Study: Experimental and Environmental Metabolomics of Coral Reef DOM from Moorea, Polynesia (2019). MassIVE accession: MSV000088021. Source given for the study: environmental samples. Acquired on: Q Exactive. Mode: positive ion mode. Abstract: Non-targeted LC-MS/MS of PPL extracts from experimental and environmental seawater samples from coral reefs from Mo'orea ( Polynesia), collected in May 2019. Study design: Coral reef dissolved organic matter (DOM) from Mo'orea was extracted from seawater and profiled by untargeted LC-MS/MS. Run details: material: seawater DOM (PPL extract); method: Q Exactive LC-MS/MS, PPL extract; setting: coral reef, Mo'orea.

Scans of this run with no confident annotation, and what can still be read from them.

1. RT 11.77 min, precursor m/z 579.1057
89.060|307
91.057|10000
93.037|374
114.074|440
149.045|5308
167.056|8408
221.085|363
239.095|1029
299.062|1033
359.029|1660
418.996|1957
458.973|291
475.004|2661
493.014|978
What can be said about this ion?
Likely siloxane background ion. (p = 0.95)

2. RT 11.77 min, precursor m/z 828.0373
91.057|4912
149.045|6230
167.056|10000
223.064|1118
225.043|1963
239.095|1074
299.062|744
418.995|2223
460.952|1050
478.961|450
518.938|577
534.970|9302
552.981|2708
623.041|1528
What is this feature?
Likely siloxane background ion. (p = 0.95)

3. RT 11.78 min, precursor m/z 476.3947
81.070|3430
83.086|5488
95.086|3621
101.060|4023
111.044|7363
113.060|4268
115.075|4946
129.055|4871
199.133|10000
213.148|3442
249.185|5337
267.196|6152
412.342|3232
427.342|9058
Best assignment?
Tentative composition C26H54NO6+. (p = 0.75)

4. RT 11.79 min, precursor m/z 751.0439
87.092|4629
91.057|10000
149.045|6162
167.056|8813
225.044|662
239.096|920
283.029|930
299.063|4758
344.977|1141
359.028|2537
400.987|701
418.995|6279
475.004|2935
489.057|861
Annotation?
Likely siloxane background ion. (p = 0.95)

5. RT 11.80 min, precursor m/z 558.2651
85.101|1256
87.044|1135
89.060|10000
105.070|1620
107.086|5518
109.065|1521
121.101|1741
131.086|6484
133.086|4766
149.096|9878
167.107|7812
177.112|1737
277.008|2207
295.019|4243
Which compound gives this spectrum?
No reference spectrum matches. Candidate ion formulas, none certain: C27H45NO7PS+, score 0.13. Small ions: 167.107 C10H15O2+, 149.096 C10H13O+, 133.086 C6H13O3+, 131.086 C10H11+, 121.101 C9H13+, 107.086 C8H11+, 105.070 C8H9+, 89.060 C4H9O2+. Commonly read as 133.086 (polyethylene glycol unit), 89.060 (polyethylene glycol unit), though other structures fit.

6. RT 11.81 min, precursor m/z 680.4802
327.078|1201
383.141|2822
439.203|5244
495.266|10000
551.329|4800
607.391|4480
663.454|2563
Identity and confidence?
Likely Tris(2,4-di-tert-butylphenyl)phosphate, CC(C)(C)c1ccc(OP(=O)(Oc2ccc(C(C)(C)C)cc2C(C)(C)C)Oc2ccc(C(C)(C)C)cc2C(C)(C)C)c(C(C)(C)C)c1 (C42H63O4P, [M+NH4]+). Class: Organic phosphoric acids and derivatives. (p = 0.84).
Ranked candidates for C42H63O4P [M+NH4]+: Tris(2,4-di-tert-butylphenyl)phosphate, CC(C)(C)c1ccc(OP(=O)(Oc2ccc(C(C)(C)C)cc2C(C)(C)C)Oc2ccc(C(C)(C)C)cc2C(C)(C)C)c(C(C)(C)C)c1 0.84 | not listed 0.16

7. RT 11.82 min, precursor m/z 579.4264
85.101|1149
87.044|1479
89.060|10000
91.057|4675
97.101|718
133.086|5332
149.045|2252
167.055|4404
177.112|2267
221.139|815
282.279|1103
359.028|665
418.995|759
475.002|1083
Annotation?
Tentative composition C34H59O7+. This ion alone may not settle the call. (p = 0.57)

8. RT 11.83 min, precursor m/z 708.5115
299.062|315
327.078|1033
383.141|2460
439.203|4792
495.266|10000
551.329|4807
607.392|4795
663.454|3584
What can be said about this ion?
Likely siloxane background ion. This scan alone may not settle the call. (p = 0.93)

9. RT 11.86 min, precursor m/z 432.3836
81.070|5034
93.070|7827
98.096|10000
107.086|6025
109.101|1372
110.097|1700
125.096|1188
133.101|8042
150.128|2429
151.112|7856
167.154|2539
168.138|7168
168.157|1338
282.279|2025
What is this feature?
Assigned ions: 168.138 C10H18NO+, 151.112 C10H15O+, 133.101 C10H13+, 107.086 C8H11+, 98.096 C6H12N+, 93.070 C7H9+. Likely formula C28H49NO2 ([M+H]+, ion C28H50NO2+). (p = 0.76)

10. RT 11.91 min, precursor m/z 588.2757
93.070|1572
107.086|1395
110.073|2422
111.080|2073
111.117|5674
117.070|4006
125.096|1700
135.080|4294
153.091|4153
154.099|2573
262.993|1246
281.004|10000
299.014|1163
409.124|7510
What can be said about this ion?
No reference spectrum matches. Formula: undetermined. Small ions: 153.091 C9H13O2+, 135.080 C9H11O+, 125.096 C8H13O+, 117.070 C9H9+, 111.117 C8H15+, 111.080 C7H11O+, 107.086 C8H11+, 93.070 C7H9+.

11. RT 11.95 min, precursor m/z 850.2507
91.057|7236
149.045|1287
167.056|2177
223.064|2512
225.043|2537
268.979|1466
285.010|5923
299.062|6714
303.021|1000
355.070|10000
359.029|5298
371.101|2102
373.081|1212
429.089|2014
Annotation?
Likely siloxane background ion. (p = 0.95)

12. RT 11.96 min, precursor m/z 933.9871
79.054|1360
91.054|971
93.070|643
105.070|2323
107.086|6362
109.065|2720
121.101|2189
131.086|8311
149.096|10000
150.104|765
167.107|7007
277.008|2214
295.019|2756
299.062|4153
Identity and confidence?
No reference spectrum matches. Formula: undetermined. Small ions: 167.107 C10H15O2+, 149.096 C10H13O+, 131.086 C10H11+, 121.101 C9H13+, 109.065 C7H9O+, 107.086 C8H11+, 105.070 C8H9+, 79.054 C6H7+.

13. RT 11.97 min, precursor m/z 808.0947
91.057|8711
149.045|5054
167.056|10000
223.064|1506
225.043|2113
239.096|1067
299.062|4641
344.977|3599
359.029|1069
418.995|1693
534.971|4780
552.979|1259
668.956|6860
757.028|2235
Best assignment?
Likely siloxane background ion. (p = 0.95)

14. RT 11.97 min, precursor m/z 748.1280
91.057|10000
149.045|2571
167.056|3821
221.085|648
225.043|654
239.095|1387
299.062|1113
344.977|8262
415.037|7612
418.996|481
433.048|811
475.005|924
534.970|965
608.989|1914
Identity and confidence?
Likely siloxane background ion. (p = 0.95)

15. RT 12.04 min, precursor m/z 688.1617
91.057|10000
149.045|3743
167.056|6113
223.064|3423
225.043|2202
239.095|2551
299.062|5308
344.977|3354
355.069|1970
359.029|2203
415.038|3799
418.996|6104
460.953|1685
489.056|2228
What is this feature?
Likely siloxane background ion. (p = 0.95)
